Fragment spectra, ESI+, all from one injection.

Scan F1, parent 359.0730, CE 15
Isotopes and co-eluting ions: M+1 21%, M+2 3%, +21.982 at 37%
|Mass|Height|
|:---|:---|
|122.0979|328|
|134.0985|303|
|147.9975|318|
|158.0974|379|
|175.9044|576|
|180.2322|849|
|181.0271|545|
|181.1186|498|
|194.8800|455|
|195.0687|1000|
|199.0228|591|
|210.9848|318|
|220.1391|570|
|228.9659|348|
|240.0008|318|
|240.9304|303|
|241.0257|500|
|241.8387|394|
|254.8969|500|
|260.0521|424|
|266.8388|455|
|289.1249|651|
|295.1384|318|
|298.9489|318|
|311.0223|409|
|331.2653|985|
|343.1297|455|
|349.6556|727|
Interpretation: Small ions: 158.0974 C11H12N+, 122.0979 C8H12N+. tR 275 s.

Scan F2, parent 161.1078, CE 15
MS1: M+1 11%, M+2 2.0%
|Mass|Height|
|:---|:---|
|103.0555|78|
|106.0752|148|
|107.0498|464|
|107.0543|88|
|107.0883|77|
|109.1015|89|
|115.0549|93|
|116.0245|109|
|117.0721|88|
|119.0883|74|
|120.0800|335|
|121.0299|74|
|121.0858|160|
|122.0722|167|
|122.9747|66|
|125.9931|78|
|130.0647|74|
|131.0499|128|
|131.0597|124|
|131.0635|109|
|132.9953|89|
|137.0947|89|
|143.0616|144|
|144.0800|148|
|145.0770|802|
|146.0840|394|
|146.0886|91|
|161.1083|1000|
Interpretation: Tentative composition C10H13N2+. tR 143 s.

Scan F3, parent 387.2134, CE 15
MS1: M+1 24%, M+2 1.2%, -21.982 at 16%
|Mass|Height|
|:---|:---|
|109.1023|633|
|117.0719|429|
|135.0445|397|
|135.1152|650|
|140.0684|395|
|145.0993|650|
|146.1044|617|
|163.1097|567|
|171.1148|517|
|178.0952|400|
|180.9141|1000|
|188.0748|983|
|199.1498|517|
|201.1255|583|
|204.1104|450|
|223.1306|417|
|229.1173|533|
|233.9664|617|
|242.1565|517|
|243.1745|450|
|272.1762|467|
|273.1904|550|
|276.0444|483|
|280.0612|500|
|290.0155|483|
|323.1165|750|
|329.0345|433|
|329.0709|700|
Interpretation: Tentative composition C21H32NaO5+. This ion alone may not settle the call. Much of the strong signal is not assigned to this ion. tR 425 s.

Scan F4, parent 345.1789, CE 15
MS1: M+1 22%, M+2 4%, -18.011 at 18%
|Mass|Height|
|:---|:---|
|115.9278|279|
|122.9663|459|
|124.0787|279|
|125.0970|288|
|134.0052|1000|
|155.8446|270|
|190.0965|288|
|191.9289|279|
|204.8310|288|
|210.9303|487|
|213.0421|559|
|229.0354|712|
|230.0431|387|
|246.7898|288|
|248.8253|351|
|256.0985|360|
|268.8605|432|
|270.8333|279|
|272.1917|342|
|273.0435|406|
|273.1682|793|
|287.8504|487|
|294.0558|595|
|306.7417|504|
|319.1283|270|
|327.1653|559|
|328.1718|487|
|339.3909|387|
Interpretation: Small ions: 125.0970 C8H13O+. tR 323 s.

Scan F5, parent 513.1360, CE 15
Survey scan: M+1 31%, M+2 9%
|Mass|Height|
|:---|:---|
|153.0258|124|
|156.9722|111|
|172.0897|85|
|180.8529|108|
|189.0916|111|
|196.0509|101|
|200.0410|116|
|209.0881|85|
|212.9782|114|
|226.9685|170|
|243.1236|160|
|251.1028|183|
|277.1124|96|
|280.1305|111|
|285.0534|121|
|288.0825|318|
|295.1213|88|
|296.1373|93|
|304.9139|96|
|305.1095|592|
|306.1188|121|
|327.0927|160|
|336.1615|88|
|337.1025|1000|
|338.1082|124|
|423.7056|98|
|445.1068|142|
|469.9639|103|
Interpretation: Neutral losses: C6H8O6 to 337.1025. Candidate ion formulas, none certain: C21H25N2O13+, score 0.18. tR 172 s.

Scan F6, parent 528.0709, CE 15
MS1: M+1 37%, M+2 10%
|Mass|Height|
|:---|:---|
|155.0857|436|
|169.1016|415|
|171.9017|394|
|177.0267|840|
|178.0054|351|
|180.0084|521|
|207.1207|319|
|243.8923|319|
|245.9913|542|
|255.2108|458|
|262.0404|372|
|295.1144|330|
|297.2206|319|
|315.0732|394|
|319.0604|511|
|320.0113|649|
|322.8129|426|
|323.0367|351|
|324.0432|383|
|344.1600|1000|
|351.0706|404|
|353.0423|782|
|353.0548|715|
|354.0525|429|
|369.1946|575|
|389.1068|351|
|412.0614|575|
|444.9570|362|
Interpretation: Small ions: 169.1016 C13H13+, 155.0857 C12H11+. tR 310 s.

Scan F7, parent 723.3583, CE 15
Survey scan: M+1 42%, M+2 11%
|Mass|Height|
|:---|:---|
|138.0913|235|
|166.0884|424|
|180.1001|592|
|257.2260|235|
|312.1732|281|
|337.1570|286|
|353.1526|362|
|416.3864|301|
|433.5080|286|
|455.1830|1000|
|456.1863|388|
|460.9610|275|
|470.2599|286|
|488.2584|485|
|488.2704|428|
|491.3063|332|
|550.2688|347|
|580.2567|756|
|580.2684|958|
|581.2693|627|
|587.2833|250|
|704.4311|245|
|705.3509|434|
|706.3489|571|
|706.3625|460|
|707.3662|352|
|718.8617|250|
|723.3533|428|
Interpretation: Neutral losses: H2O to 705.3509. Candidate ion formulas, none certain: C38H51N4O10+, score 0.11. tR 411 s.

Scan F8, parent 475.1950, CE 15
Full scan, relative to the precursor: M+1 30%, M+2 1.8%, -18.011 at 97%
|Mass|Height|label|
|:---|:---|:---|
|119.0111|673|C5H4NaO2+|
|149.0996|406|C7H17OS+|
|151.0771|673||
|151.1186|396||
|159.0117|406|C6H7O3S+|
|160.0489|366||
|165.0884|614|C8H14NaO2+|
|173.1376|485||
|178.0229|406||
|179.0689|772||
|187.1131|485|C13H15O+|
|209.1182|752|C12H17O3+|
|219.1192|376||
|222.1374|386||
|229.1250|376||
|235.0656|1000|C9H15O5S+|
|283.1671|911||
|283.2426|386||
|299.1640|762||
|301.1348|911||
|302.1446|426||
|302.2127|356||
|316.0394|356||
|338.1910|366||
|431.2809|366||
|435.1884|376||
|457.1846|654|C20H34NaO8S+|
|460.2317|376||
Interpretation: Tentative composition C20H36NaO9S+. This scan alone may not settle the call. tR 416 s.

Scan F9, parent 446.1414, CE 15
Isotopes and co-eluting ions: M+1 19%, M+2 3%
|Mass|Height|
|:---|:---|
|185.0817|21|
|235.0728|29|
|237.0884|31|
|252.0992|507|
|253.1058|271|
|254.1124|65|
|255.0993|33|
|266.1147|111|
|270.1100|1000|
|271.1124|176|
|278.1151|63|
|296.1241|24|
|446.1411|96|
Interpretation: Neutral losses: C6H8O6 to 270.1100. tR 124 s.

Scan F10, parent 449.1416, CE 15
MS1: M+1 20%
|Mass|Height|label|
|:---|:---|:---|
|105.0708|20|C8H9+|
|135.0823|20||
|149.0961|104|C10H13O+|
|161.1329|18|C12H17+|
|181.0844|21|C8H14NaO3+|
|199.0197|16||
|205.1247|17||
|217.0320|31|C6H10NaO7+|
|262.1161|15||
|273.1094|341|C14H18NaO4+|
|274.1149|58||
|277.1356|13||
|277.1425|41||
|315.1229|29||
|316.1261|15||
|339.1221|54|C18H20NaO5+|
|351.1208|96||
|352.1278|25||
|369.1306|152|C19H22NaO6+|
|370.1375|26||
|387.1384|17|C19H24NaO7+|
|403.1356|30|C19H24NaO8+|
|404.1401|14||
|431.1221|35||
|431.1321|132|C20H24NaO9+|
|432.1349|25||
|432.8953|14||
|449.1413|1000|C20H26NaO10+ precursor|
Interpretation: Tentative composition C20H26NaO10+. tR 386 s.

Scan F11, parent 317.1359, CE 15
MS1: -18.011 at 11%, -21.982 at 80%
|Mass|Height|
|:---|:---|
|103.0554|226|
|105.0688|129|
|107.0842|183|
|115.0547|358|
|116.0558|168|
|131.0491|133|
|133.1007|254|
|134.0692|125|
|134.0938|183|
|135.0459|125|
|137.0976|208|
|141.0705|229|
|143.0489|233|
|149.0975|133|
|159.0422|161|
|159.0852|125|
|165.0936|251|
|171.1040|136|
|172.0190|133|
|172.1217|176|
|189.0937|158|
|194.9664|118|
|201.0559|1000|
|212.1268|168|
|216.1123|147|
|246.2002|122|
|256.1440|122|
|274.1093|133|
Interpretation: Small ions: 141.0705 C11H9+, 137.0976 C9H13O+, 115.0547 C9H7+, 103.0554 C8H7+. tR 403 s.

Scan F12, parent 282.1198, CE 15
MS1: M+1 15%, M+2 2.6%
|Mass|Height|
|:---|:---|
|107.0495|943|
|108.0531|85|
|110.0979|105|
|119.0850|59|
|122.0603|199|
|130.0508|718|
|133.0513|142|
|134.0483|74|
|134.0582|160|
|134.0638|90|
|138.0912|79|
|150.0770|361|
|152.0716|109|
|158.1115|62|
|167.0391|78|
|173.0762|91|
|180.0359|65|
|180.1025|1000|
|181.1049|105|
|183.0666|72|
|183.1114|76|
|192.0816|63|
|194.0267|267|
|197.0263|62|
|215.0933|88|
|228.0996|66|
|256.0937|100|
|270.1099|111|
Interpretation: Neutral losses: C5H8O4 to 150.0770. Small ions: 152.0716 C8H10NO2+, 110.0979 C7H12N+. tR 110 s.

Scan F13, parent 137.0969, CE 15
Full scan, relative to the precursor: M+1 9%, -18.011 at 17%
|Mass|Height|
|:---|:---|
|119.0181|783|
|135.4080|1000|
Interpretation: The ion is C9H13O+. May be an in-source fragment. Much of the strong signal is not assigned to this ion. tR 200 s.

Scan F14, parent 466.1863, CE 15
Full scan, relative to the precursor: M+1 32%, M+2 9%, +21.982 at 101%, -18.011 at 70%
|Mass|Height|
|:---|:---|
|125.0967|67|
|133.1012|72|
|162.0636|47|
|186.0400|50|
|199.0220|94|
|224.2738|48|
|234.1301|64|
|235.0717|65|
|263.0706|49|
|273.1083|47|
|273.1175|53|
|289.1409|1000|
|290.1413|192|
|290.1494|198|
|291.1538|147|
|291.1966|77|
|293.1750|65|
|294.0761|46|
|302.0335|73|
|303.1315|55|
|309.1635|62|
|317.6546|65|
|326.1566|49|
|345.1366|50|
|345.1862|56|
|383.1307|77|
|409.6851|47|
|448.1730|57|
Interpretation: Small ions: 133.1012 C10H13+. Candidate ion formulas, none certain: C18H32N3O9S+, score 0.14. tR 396 s.

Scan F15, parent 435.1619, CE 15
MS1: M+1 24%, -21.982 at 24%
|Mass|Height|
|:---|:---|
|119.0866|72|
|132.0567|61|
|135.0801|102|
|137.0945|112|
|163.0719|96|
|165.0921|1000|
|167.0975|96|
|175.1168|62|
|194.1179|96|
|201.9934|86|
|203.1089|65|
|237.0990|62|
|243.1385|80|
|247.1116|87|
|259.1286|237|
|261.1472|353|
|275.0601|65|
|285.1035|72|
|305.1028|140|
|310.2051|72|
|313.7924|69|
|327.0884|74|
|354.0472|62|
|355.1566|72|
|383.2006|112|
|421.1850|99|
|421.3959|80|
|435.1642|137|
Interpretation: Neutral losses: C6H8O6 to 259.1286. Small ions: 119.0866 C9H11+. tR 384 s.

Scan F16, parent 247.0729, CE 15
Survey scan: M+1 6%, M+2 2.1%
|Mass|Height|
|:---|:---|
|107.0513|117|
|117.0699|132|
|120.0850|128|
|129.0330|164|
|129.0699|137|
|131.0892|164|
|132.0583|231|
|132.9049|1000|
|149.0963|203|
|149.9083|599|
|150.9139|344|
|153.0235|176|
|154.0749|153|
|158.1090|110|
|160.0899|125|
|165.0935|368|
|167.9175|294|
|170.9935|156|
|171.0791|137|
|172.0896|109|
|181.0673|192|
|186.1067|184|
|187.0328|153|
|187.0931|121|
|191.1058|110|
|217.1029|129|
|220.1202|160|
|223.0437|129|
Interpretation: Neutral losses: H3PO4 to 149.0963. Small ions: 129.0699 C10H9+, 117.0699 C9H9+. tR 357 s.

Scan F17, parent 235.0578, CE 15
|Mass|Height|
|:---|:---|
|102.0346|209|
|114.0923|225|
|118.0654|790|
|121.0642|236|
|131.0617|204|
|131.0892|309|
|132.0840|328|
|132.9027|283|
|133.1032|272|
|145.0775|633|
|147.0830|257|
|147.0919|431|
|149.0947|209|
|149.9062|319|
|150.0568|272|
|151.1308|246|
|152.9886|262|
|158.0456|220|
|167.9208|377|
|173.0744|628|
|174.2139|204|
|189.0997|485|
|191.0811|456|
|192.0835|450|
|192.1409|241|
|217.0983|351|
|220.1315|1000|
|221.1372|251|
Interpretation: Tentative composition C10H12NaO5+. This ion alone may not settle the call. Much of the strong signal is not assigned to this ion. The spectrum may be mixed. tR 178 s.

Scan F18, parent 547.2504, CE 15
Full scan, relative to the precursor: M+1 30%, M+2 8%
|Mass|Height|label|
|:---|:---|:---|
|371.2194|1000|C21H32NaO4+|
|372.2220|263||
|373.2260|33||
|435.3618|22||
|473.1636|23||
|547.2507|247|C27H40NaO10+ precursor|
Interpretation: Tentative composition C27H40NaO10+. tR 434 s.

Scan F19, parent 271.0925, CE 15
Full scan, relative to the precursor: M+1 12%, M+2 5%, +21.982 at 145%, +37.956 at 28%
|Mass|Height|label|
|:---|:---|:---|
|121.9894|80||
|122.0237|1000|C6H4NO2+|
|122.0669|80||
|123.0279|104||
|132.0445|57|C8H6NO+|
|138.0388|67|C3H8NO5+|
|139.0096|57||
|139.0477|155||
|140.0345|111|C6H6NO3+|
|140.0544|57|C3H10NO5+|
|140.9196|62||
|149.9077|73||
|151.9771|78||
|152.9886|62||
|155.0135|101||
|156.0574|189||
|156.9830|109||
|173.9439|101||
|181.0629|127||
|182.9352|57||
|186.8714|62||
|204.0251|60||
|207.1871|73||
|210.9395|60||
|217.0445|91|C7H9N2O6+|
|243.1205|101||
|252.0184|80||
|262.0171|67||
Interpretation: Tentative composition C11H15N2O6+. tR 98 s.

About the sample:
Mass spectrometer: Waters SYNAPT G2-S
